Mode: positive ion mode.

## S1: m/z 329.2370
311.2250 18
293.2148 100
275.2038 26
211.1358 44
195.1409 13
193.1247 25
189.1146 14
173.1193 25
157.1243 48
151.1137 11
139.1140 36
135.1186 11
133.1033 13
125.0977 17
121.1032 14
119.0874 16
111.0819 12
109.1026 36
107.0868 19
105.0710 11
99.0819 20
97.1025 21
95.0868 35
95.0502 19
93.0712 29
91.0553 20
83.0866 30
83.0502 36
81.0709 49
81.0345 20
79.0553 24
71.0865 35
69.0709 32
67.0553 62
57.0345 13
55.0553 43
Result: Losses from the precursor: H2O to 311.2250, 2 H2O to 293.2148, 3 H2O to 275.2038. Fragments with one fitting formula: 109.1026 C8H13+, 107.0868 C8H11+, 105.0710 C8H9+, 99.0819 C6H11O+, 97.1025 C7H13+, 95.0868 C7H11+, 95.0502 C6H7O+, 93.0712 C7H9+, 91.0553 C7H7+, 83.0866 C6H11+, 83.0502 C5H7O+, 81.0709 C6H9+, 81.0345 C5H5O+, 79.0553 C6H7+, 71.0865 C5H11+, 69.0709 C5H9+, 67.0553 C5H7+, 57.0345 C3H5O+, 55.0553 C4H7+. No confident formula. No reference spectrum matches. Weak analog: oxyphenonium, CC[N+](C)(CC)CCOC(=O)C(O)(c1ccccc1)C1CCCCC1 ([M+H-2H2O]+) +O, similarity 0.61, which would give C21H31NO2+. Eluted at 6.0 min.

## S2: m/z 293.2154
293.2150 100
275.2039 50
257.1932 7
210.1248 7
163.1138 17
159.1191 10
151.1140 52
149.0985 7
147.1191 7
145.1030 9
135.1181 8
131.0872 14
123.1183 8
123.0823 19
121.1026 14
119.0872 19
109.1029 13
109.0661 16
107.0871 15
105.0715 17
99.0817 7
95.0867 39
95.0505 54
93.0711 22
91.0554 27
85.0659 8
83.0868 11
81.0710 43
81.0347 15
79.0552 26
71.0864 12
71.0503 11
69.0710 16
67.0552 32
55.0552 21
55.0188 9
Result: Losses from the precursor: H2O to 275.2039, 2 H2O to 257.1932. Fragments with one fitting formula: 93.0711 C7H9+, 91.0554 C7H7+, 85.0659 C5H9O+, 83.0868 C6H11+, 81.0710 C6H9+, 81.0347 C5H5O+, 79.0552 C6H7+, 71.0864 C5H11+, 71.0503 C4H7O+, 69.0710 C5H9+, 67.0552 C5H7+, 55.0552 C4H7+, 55.0188 C3H3O+. No confident formula. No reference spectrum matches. Eluted at 6.0 min.

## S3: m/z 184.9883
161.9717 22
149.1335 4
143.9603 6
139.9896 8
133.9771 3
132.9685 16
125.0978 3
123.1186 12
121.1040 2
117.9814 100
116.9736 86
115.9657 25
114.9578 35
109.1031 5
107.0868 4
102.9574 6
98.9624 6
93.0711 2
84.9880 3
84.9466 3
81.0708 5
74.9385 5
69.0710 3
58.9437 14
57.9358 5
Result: Reads as inorganic or metal-containing ion. This scan alone may not settle the call. (p = 0.51). Eluted at 6.0 min.

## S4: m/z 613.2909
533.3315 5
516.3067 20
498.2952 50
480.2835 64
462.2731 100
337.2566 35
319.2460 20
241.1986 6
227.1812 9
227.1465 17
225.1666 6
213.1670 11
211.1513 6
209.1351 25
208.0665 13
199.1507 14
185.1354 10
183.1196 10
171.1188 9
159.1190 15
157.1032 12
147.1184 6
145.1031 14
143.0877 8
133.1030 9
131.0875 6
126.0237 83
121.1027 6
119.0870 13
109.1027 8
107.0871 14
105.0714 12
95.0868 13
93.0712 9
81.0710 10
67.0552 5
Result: Fragments with one fitting formula: 119.0870 C9H11+, 95.0868 C7H11+, 93.0712 C7H9+, 81.0710 C6H9+. No confident formula. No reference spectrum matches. Eluted at 6.0 min.

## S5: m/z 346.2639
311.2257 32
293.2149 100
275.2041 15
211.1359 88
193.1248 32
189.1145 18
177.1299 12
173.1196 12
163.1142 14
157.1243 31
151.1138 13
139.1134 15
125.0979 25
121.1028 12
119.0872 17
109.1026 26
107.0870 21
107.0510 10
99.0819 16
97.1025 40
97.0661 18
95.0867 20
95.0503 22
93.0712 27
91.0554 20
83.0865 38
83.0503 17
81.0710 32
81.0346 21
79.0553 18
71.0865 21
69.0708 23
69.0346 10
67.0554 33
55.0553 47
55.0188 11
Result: Losses from the precursor: H2O + NH3 to 311.2257. Fragments with one fitting formula: 97.1025 C7H13+, 97.0661 C6H9O+, 95.0867 C7H11+, 95.0503 C6H7O+, 93.0712 C7H9+, 91.0554 C7H7+, 83.0865 C6H11+, 83.0503 C5H7O+, 81.0710 C6H9+, 81.0346 C5H5O+, 79.0553 C6H7+, 71.0865 C5H11+, 69.0708 C5H9+, 69.0346 C4H5O+, 67.0554 C5H7+, 55.0553 C4H7+, 55.0188 C3H3O+. No confident formula. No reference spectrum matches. Eluted at 6.0 min.

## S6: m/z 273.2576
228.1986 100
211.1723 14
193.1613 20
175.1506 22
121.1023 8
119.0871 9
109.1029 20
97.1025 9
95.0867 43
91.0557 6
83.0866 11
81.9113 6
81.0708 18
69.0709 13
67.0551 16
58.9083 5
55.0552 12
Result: Losses from the precursor: C2H7N to 228.1986. Fragments with one fitting formula: 121.1023 C9H13+, 97.1025 C7H13+, 95.0867 C7H11+, 83.0866 C6H11+, 81.0708 C6H9+, 69.0709 C5H9+, 67.0551 C5H7+, 55.0552 C4H7+. No confident formula. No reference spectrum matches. Eluted at 6.0 min.

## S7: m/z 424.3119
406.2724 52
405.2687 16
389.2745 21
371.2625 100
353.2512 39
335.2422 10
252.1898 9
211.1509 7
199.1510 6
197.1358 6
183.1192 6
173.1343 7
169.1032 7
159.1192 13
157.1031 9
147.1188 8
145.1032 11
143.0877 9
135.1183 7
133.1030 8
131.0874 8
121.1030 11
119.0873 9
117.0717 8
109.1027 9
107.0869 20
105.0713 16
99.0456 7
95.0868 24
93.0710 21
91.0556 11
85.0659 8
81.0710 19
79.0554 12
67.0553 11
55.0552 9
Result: Losses from the precursor: H2O + NH3 to 389.2745. Fragments with one fitting formula: 135.1183 C10H15+, 107.0869 C8H11+, 95.0868 C7H11+, 93.0710 C7H9+, 91.0556 C7H7+, 85.0659 C5H9O+, 81.0710 C6H9+, 79.0554 C6H7+, 67.0553 C5H7+, 55.0552 C4H7+. No confident formula. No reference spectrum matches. Eluted at 6.0 min.

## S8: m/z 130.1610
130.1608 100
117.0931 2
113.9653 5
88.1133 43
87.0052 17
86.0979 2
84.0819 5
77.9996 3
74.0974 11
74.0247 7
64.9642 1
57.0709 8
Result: Losses from the precursor: C3H6 to 88.1133, C4H8 to 74.0974. Fragments with one fitting formula: 88.1133 C5H14N+, 74.0974 C4H12N+, 57.0709 C4H9+. No confident formula. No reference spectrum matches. Eluted at 6.0 min.

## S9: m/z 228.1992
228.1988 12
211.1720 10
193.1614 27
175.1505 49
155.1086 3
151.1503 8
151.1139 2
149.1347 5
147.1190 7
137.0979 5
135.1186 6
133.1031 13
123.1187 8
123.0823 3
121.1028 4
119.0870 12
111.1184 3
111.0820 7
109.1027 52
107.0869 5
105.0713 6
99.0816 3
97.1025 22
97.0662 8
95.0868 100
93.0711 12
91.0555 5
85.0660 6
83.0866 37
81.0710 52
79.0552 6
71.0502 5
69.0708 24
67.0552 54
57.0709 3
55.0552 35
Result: Losses from the precursor: H2O + NH3 to 193.1614. No confident formula. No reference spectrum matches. Eluted at 6.0 min.

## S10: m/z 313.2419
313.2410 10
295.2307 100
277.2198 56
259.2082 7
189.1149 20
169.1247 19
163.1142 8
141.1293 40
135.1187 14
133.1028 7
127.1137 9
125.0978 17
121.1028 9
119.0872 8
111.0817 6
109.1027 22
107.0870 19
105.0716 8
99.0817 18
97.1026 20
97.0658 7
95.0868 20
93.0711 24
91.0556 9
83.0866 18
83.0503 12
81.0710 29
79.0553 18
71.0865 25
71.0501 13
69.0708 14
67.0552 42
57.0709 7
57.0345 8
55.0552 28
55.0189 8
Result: Losses from the precursor: H2O to 295.2307, 2 H2O to 277.2198. Fragments with one fitting formula: 111.0817 C7H11O+, 99.0817 C6H11O+, 97.1026 C7H13+, 97.0658 C6H9O+, 95.0868 C7H11+, 93.0711 C7H9+, 91.0556 C7H7+, 83.0866 C6H11+, 83.0503 C5H7O+, 81.0710 C6H9+, 79.0553 C6H7+, 71.0865 C5H11+, 71.0501 C4H7O+, 69.0708 C5H9+, 67.0552 C5H7+, 57.0709 C4H9+, 57.0345 C3H5O+, 55.0552 C4H7+, 55.0189 C3H3O+. No confident formula. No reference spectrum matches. Eluted at 6.0 min.

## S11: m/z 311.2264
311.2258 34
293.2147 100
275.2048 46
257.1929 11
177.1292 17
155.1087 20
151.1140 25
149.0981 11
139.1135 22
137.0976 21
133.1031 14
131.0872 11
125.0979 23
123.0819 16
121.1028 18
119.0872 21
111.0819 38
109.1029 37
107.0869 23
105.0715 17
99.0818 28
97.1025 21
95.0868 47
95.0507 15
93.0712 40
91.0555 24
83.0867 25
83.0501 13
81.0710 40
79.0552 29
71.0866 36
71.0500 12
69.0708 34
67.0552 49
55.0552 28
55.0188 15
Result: Losses from the precursor: H2O to 293.2147, 2 H2O to 275.2048, 3 H2O to 257.1929. Fragments with one fitting formula: 111.0819 C7H11O+, 107.0869 C8H11+, 99.0818 C6H11O+, 97.1025 C7H13+, 95.0868 C7H11+, 93.0712 C7H9+, 91.0555 C7H7+, 83.0867 C6H11+, 83.0501 C5H7O+, 81.0710 C6H9+, 79.0552 C6H7+, 71.0866 C5H11+, 71.0500 C4H7O+, 69.0708 C5H9+, 67.0552 C5H7+, 55.0552 C4H7+, 55.0188 C3H3O+. No confident formula. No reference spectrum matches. Eluted at 6.0 min.

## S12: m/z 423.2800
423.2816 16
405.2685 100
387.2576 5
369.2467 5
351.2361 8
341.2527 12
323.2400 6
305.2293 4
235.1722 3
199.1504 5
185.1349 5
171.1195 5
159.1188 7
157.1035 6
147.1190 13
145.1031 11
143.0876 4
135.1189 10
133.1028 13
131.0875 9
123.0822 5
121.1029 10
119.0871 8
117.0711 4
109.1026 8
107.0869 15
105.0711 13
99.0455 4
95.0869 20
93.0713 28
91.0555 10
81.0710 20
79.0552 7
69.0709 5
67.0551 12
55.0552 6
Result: Losses from the precursor: H2O to 405.2685. Fragments with one fitting formula: 107.0869 C8H11+, 105.0711 C8H9+, 95.0869 C7H11+, 93.0713 C7H9+, 91.0555 C7H7+, 81.0710 C6H9+, 79.0552 C6H7+, 67.0551 C5H7+, 55.0552 C4H7+. No confident formula. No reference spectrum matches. Eluted at 6.0 min.

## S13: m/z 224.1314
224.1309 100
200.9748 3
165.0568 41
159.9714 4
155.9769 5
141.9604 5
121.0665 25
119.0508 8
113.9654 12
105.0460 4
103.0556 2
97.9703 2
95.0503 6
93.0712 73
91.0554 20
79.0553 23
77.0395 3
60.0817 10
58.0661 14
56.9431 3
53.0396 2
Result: Losses from the precursor: C3H9N to 165.0568. Fragments with one fitting formula: 60.0817 C3H10N+, 58.0661 C3H8N+. No confident formula. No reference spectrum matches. Eluted at 6.0 min.

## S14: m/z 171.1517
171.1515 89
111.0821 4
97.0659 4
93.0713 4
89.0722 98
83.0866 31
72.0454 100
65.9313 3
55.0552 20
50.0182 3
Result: Fragments with one fitting formula: 89.0722 C3H9N2O+, 83.0866 C6H11+, 72.0454 C3H6NO+, 55.0552 C4H7+. No confident formula. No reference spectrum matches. Eluted at 6.0 min.

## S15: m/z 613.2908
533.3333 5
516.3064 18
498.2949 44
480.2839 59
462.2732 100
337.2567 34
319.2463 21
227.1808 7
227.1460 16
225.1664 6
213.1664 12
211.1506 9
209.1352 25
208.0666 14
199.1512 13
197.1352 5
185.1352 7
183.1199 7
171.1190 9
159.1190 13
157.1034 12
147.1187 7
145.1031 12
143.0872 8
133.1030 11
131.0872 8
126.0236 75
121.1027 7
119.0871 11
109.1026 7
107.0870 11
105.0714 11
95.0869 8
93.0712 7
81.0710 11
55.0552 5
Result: Fragments with one fitting formula: 109.1026 C8H13+, 95.0869 C7H11+, 93.0712 C7H9+, 81.0710 C6H9+, 55.0552 C4H7+. No confident formula. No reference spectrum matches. Eluted at 6.0 min.

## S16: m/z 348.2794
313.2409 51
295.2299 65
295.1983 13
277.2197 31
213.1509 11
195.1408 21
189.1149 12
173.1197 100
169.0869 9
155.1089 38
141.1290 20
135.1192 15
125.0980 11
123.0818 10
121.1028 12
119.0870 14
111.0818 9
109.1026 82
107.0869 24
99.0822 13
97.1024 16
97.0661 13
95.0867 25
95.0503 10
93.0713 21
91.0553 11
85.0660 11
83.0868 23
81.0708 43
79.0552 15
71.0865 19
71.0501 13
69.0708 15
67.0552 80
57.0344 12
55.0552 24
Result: Losses from the precursor: H2O + NH3 to 313.2409. Fragments with one fitting formula: 123.0818 C8H11O+, 119.0870 C9H11+, 111.0818 C7H11O+, 107.0869 C8H11+, 97.1024 C7H13+, 97.0661 C6H9O+, 95.0867 C7H11+, 95.0503 C6H7O+, 93.0713 C7H9+, 91.0553 C7H7+, 85.0660 C5H9O+, 83.0868 C6H11+, 81.0708 C6H9+, 79.0552 C6H7+, 71.0865 C5H11+, 71.0501 C4H7O+, 69.0708 C5H9+, 67.0552 C5H7+, 57.0344 C3H5O+, 55.0552 C4H7+. No confident formula. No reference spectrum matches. Eluted at 6.1 min.

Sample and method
Species: Mus musculus
MS platform: Q Exactive
Study: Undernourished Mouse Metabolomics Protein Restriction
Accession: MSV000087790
